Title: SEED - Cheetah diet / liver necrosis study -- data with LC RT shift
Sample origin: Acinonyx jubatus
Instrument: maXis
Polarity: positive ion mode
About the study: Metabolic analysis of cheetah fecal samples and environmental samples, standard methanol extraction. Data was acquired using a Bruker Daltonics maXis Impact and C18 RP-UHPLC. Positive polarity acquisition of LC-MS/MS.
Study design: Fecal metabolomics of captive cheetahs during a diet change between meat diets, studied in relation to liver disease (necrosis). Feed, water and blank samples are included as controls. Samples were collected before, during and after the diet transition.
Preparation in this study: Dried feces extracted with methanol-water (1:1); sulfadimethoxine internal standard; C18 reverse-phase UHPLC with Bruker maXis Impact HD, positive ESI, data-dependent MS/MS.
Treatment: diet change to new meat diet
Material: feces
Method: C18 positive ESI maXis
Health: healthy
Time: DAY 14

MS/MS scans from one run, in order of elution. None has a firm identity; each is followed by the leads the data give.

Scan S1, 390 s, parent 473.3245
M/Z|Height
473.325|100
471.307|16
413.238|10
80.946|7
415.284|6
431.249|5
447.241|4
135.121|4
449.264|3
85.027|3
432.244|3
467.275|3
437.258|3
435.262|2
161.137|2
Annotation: Tentative composition C27H46NaO5+.

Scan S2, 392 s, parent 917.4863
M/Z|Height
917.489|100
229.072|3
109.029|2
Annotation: Tentative composition C47H74NaO16+. A better scan would help confirm this.

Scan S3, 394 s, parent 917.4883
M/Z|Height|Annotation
917.488|100|
169.050|1|C8H9O4+
467.226|1|C22H36NaO9+
914.971|1|
467.722|1|
187.061|1|C8H11O5+
915.482|1|
229.075|1|
443.120|1|C19H23O12+
Annotation: Tentative composition C47H74NaO16+. A better scan would help confirm this.
